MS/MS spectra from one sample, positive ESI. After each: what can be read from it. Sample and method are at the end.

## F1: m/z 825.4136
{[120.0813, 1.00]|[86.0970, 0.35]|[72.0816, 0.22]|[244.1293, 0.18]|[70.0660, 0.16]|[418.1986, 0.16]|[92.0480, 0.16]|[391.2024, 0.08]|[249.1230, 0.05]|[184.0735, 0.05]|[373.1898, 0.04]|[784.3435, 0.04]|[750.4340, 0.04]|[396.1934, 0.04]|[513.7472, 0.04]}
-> Low-mass fragments fit 86.0970 C5H12N+, 72.0816 C4H10N+, 70.0660 C4H8N+. Often a marker: 70.0660 (proline immonium); isomers are possible. Observed at 10.9 min.

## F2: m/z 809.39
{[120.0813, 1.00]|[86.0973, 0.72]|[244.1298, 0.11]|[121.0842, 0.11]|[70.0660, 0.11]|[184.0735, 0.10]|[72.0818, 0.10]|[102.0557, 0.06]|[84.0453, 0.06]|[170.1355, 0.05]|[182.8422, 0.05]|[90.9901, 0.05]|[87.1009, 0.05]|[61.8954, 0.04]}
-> Low-mass fragments fit 102.0557 C4H8NO2+, 86.0973 C5H12N+, 84.0453 C4H6NO+, 70.0660 C4H8N+. Observed at 11.0 min.

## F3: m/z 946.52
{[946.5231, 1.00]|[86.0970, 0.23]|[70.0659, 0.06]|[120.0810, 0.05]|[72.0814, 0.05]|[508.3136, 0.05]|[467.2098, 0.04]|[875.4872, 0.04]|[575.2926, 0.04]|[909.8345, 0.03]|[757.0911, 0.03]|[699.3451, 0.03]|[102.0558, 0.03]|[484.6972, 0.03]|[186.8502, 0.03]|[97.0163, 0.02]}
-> Low-mass fragments fit 102.0558 C4H8NO2+, 86.0970 C5H12N+, 72.0814 C4H10N+, 70.0659 C4H8N+. Often a marker: 86.0970 (leucine or isoleucine immonium), 70.0659 (proline immonium); isomers are possible. Observed at 11.3 min.

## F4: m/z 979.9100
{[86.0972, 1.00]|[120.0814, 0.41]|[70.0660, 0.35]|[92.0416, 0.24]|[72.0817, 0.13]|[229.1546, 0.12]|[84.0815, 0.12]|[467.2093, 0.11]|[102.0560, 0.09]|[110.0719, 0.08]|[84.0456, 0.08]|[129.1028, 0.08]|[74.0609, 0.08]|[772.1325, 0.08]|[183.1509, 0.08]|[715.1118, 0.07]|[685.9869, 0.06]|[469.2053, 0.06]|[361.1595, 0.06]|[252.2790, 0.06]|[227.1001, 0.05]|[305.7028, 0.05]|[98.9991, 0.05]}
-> Low-mass fragments fit 129.1028 C6H13N2O+, 102.0560 C4H8NO2+, 86.0972 C5H12N+, 84.0815 C5H10N+, 74.0609 C3H8NO+, 72.0817 C4H10N+, 70.0660 C4H8N+. Often a marker: 86.0972 (leucine or isoleucine immonium), 70.0660 (proline immonium); isomers are possible. Observed at 10.8 min.

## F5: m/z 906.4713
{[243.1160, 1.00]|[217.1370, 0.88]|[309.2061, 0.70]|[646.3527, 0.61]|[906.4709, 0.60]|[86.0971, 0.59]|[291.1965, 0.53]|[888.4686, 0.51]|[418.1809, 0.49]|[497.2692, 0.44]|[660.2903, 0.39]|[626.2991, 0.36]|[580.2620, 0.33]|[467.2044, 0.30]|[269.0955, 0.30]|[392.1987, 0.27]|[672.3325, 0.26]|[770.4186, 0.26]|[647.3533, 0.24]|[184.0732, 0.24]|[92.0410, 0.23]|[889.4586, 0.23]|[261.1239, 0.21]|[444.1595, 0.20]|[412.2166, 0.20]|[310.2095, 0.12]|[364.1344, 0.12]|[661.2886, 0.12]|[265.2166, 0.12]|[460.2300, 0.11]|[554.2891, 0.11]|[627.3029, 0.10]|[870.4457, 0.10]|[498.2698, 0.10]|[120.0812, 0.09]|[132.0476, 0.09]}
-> Low-mass fragments fit 86.0971 C5H12N+. Observed at 11.4 min.

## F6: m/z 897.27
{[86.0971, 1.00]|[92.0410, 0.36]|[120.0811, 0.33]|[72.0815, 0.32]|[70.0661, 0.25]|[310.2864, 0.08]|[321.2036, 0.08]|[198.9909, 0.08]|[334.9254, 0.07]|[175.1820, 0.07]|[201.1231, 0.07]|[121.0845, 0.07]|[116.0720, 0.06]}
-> Low-mass fragments fit 86.0971 C5H12N+, 72.0815 C4H10N+. Often a marker: 86.0971 (leucine or isoleucine immonium); isomers are possible. Observed at 10.9 min.

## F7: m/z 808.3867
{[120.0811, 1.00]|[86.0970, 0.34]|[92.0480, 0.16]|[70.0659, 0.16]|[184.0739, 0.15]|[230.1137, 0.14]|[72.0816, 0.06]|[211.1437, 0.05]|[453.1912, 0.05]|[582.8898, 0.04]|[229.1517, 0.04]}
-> Low-mass fragments fit 86.0970 C5H12N+, 72.0816 C4H10N+, 70.0659 C4H8N+. Often a marker: 70.0659 (proline immonium); isomers are possible. Observed at 11.4 min.

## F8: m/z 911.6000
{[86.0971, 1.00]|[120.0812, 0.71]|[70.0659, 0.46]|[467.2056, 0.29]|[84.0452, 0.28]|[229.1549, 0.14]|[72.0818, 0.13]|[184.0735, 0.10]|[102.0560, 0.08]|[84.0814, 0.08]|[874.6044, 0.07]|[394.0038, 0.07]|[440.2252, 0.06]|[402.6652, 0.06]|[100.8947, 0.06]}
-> Low-mass fragments fit 86.0971 C5H12N+, 84.0814 C5H10N+, 84.0452 C4H6NO+, 70.0659 C4H8N+. Often a marker: 84.0452 (glutamate or glutamine fragment), 70.0659 (proline immonium); isomers are possible. Observed at 11.1 min.

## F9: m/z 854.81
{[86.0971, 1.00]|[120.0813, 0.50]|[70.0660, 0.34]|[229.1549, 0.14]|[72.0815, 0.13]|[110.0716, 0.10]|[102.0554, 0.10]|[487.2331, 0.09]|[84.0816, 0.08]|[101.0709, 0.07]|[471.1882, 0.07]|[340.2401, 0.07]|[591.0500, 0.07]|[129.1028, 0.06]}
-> Low-mass fragments fit 129.1028 C6H13N2O+, 110.0716 C5H8N3+, 102.0554 C4H8NO2+, 101.0709 C4H9N2O+, 86.0971 C5H12N+, 84.0816 C5H10N+, 72.0815 C4H10N+, 70.0660 C4H8N+. Often a marker: 86.0971 (leucine or isoleucine immonium), 70.0660 (proline immonium); isomers are possible. Observed at 11.1 min.

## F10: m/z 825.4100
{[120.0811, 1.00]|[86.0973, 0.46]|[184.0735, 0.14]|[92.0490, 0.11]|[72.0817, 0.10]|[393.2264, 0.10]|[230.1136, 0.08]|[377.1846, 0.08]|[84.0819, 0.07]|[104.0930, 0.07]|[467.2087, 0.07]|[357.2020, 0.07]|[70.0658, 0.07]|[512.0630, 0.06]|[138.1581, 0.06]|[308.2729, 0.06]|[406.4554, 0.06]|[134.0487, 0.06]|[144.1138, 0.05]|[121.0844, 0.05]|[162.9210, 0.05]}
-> Low-mass fragments fit 92.0490 C6H6N+, 86.0973 C5H12N+, 70.0658 C4H8N+. Observed at 11.5 min.

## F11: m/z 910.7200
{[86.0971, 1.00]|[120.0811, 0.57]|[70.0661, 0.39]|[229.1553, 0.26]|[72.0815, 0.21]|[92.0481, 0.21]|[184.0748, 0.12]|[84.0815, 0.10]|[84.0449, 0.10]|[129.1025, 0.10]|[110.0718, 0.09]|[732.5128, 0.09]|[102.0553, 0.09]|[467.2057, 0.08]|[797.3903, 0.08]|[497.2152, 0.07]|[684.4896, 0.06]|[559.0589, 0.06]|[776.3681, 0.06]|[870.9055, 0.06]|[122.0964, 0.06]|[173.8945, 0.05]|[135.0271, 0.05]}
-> Low-mass fragments fit 129.1025 C6H13N2O+, 122.0964 C8H12N+, 102.0553 C4H8NO2+, 86.0971 C5H12N+, 84.0815 C5H10N+, 84.0449 C4H6NO+, 72.0815 C4H10N+, 70.0661 C4H8N+. Often a marker: 70.0661 (proline immonium); isomers are possible. Observed at 11.2 min.

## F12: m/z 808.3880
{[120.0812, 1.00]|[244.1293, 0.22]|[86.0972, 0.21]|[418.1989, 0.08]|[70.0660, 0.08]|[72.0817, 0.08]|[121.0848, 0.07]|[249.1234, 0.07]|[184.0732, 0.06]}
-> Low-mass fragments fit 86.0972 C5H12N+, 72.0817 C4H10N+, 70.0660 C4H8N+. Observed at 10.9 min.

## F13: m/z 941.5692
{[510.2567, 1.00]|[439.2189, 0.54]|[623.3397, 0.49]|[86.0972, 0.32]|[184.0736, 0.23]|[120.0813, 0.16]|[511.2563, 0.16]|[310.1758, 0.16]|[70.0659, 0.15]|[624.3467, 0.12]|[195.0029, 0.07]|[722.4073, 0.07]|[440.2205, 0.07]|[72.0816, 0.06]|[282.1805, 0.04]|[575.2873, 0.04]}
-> Low-mass fragments fit 86.0972 C5H12N+, 72.0816 C4H10N+, 70.0659 C4H8N+. Observed at 11.3 min.

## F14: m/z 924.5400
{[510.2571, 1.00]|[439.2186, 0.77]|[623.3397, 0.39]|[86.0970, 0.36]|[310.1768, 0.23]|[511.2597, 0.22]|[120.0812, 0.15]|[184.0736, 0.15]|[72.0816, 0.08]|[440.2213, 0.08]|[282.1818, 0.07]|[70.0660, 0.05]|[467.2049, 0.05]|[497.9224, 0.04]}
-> Low-mass fragments fit 86.0970 C5H12N+, 72.0816 C4H10N+, 70.0660 C4H8N+. Observed at 11.3 min.

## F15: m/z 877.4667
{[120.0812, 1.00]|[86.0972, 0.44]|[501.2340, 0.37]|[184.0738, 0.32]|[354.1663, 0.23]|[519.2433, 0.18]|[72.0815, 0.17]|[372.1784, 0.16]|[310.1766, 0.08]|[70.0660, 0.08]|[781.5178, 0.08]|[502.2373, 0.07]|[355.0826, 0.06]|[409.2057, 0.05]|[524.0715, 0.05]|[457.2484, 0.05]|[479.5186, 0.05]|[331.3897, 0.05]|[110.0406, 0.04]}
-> Low-mass fragments fit 86.0972 C5H12N+, 72.0815 C4H10N+, 70.0660 C4H8N+. Observed at 11.5 min.

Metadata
Species: Nostoc punctiforme
MS platform: Q Exactive
Preparation in this study: Colonies and surrounding agar extracted; analysed by UPLC-MS on a Q Exactive.
Strain: ATCC 29133 (PCC 73102)
Genotype: wild type
Data set: Nostoc punctiforme ATCC 29133
Accession: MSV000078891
